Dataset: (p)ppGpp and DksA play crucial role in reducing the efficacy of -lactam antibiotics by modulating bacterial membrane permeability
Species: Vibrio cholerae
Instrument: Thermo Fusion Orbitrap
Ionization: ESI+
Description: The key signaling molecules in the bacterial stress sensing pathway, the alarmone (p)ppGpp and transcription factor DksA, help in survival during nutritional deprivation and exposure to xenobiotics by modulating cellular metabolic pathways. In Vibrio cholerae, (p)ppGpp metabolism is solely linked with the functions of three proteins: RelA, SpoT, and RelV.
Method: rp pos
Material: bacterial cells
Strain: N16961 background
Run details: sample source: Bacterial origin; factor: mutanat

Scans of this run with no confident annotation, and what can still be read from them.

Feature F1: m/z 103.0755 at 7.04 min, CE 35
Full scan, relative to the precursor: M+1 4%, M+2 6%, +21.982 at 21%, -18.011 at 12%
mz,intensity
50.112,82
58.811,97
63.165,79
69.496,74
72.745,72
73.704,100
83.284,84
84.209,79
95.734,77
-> Tentative composition C5H11O2+. This scan alone may not settle the call. Much of the strong signal is not assigned to this ion.

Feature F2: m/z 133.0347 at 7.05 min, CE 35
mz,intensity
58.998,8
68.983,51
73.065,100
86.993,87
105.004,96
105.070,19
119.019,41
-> Probably not a sample metabolite as such: magnesium adduct ion, MgC3H9O4+. Estimated probability 0.97. The spectrum may be mixed.

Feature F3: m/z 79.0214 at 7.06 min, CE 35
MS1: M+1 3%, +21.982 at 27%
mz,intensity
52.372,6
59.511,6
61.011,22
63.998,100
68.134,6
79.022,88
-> Dimethyl sulfoxide, C[S+](C)[O-]; C2H6OS, [M+H]+. No standard was run. Estimated probability 0.90.
Assigned peaks: m/z 79.022 C2H7OS+ precursor | m/z 61.011 C2H5S+ loss of H2O
Chance of each structure for C2H6OS [M+H]+: 0.90 Dimethyl sulfoxide, C[S+](C)[O-] | 0.10 not listed

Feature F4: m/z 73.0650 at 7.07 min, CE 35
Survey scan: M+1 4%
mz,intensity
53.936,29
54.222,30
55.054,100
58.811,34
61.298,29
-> Composition C4H9O+; not identified further.

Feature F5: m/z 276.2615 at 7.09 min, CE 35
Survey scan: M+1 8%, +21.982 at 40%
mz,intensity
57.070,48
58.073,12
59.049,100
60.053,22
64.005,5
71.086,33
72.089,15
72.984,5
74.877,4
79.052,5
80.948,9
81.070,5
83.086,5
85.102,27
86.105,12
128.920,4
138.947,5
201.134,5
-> C16H35O3+; most likely C16H34O3 as [M+H]+. No structure assigned. What was isolated is the M+1 isotope of that ion. Estimated probability 0.92.

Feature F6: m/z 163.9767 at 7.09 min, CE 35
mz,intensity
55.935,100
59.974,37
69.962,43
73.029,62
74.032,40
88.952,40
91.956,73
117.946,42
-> Probably not a sample metabolite as such: iron adduct ion, FeC3H8O4+. This scan alone may not settle the call. Estimated probability 0.83.

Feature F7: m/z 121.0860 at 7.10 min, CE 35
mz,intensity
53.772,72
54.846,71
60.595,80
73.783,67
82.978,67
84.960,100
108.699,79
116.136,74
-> Tentative composition C5H13O3+. Much of the strong signal is not assigned to this ion. The spectrum may be mixed.

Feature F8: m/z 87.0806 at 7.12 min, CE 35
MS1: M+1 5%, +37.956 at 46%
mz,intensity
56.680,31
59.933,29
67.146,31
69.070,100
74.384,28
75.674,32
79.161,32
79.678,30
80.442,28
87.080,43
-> Composition C5H11O+; not identified further. This scan alone may not settle the call. Much of the strong signal is not assigned to this ion.

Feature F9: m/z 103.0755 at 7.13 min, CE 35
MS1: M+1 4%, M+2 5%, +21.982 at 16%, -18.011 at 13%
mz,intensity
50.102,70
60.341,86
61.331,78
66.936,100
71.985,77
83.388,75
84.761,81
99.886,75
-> C5H11O2+; most likely C5H10O2 as [M+H]+. No structure assigned. Much of the strong signal is not assigned to this ion.

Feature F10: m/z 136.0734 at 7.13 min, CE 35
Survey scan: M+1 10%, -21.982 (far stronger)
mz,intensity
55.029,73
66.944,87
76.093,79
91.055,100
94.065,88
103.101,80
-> Composition C6H11NNaO+; not identified further. Another ion of the same compound would help confirm this.

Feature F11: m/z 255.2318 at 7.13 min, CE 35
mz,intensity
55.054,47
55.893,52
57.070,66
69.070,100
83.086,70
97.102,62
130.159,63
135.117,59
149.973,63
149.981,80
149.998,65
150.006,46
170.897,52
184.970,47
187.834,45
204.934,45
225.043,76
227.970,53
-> Composition C16H31O2+; not identified further. The spectrum may be mixed.

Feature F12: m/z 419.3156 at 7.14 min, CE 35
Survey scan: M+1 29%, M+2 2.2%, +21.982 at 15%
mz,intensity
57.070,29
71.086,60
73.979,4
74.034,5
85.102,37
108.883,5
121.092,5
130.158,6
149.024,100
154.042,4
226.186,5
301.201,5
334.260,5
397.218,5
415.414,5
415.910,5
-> Formula candidates: C26H43O4+ (56% of fragment height). If right, neutral C26H42O4, [M+H]+. If C26H43O4+: fragment formulas: 149.024 C8H5O3+, 85.102 C6H13+, 71.086 C5H11+, 57.070 C4H9+. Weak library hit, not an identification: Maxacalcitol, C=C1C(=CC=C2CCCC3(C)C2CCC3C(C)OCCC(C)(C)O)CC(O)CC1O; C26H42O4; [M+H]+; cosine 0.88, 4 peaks.

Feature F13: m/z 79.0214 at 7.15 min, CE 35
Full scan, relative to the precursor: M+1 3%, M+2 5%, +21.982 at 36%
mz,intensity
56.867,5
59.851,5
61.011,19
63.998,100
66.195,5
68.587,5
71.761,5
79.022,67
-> Dimethyl sulfoxide, C[S+](C)[O-]; C2H6OS, [M+H]+. No standard was run. Estimated probability 0.90.
Assigned peaks: m/z 79.022 C2H7OS+ precursor | m/z 61.011 C2H5S+ loss of H2O
Chance of each structure for C2H6OS [M+H]+: 0.90 Dimethyl sulfoxide, C[S+](C)[O-] | 0.10 not listed

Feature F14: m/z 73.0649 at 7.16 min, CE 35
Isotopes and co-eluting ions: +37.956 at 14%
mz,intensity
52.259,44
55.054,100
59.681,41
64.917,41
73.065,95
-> Composition C4H9O+; not identified further.

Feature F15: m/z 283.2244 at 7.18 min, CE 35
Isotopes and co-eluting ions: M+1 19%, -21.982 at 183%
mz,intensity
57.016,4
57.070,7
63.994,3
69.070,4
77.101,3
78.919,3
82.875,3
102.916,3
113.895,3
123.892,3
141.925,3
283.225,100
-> Composition C15H32NaO3+; not identified further. Another ion of the same compound would help confirm this.

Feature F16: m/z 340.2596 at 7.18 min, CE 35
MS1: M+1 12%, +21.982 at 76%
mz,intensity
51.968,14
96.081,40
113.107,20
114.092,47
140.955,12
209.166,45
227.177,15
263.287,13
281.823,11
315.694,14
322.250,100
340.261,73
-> [M+H]+ of C18H33N3O3, probably O=C1CCCCCNC(=O)CCCCCNC(=O)CCCCCN1. Likely class: Lactams. Estimated probability 0.73.
Assigned peaks: m/z 340.261 C18H34N3O3+ precursor | m/z 322.250 C18H32N3O2+ loss of H2O | m/z 227.177 C12H23N2O2+ loss of C6H11NO | m/z 209.166 C12H21N2O+ loss of C6H13NO2 | m/z 114.092 C6H12NO+ | m/z 113.107 C6H13N2+ | m/z 96.081 C6H10N+
Chance of each structure for C18H33N3O3 [M+H]+: 0.73 O=C1CCCCCNC(=O)CCCCCNC(=O)CCCCCN1 | 0.27 not listed

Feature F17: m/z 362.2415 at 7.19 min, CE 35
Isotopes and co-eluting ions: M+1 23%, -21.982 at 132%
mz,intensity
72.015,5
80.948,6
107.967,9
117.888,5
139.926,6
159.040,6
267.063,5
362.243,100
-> Tentative composition C18H33N3NaO3+. Another ion of the same compound would help confirm this.

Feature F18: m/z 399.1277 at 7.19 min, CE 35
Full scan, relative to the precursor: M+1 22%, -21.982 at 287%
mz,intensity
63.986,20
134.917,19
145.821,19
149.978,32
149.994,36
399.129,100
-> [M+Na]+ of C17H20N4O6; best candidate, uncertain: Riboflavin, Cc1cc2nc3c(=O)[nH]c(=O)nc-3n(CC(O)C(O)C(O)CO)c2cc1C. Likely class: Pteridines and derivatives. Another ion of the same compound would help confirm this. Estimated probability 0.67.

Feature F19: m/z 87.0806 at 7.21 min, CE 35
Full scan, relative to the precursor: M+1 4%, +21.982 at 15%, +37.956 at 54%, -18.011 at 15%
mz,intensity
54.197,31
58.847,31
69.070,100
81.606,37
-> Composition C5H11O+; not identified further. This scan alone may not settle the call. Estimated probability 0.98.
Assigned peaks: m/z 69.070 C5H9+ loss of H2O
Chance of each structure for C5H10O [M+H]+: 0.13 Cyclopentanol, OC1CCCC1 | 0.05 2-methyl-3-buten-2-ol, C=CC(C)(C)O | 0.03 2-Methyltetrahydrofuran, CC1CCCO1 | 0.79 not listed

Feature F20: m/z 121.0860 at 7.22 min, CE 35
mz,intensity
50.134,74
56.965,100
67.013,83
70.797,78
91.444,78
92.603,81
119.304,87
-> Tentative composition C5H13O3+. This scan alone may not settle the call. Much of the strong signal is not assigned to this ion. The spectrum may be mixed.

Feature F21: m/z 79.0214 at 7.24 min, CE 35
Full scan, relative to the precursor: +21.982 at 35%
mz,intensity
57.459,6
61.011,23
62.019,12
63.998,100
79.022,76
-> Dimethyl sulfoxide, C[S+](C)[O-]; C2H6OS, [M+H]+. No standard was run. Estimated probability 0.90.
Assigned peaks: m/z 79.022 C2H7OS+ precursor | m/z 61.011 C2H5S+ loss of H2O
Chance of each structure for C2H6OS [M+H]+: 0.90 Dimethyl sulfoxide, C[S+](C)[O-] | 0.10 not listed

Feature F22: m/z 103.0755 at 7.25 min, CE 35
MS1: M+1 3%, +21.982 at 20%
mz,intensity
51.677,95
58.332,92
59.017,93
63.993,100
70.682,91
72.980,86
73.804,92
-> C5H11O2+; most likely C5H10O2 as [M+H]+. No structure assigned. Much of the strong signal is not assigned to this ion.

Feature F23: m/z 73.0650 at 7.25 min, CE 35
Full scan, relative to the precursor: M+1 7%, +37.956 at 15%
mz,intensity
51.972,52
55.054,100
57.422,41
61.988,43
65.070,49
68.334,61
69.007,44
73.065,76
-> Composition C4H9O+; not identified further. Much of the strong signal is not assigned to this ion.

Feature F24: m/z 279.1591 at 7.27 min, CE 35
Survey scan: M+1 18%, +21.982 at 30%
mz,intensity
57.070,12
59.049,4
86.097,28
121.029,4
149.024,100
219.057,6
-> Small ions: 86.097 C5H12N+, 57.070 C4H9+. Often a marker: 86.097 (leucine or isoleucine immonium); isomers are possible. No formula scored well. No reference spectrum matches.

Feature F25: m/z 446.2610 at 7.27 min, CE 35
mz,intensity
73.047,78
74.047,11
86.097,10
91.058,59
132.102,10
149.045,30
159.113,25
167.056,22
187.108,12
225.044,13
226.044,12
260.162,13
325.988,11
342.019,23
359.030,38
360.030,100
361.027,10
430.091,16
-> Tentative composition C19H36N5O7+. This spectrum alone may not be enough to confirm it. Much of the strong signal is not assigned to this ion. The spectrum may be mixed.
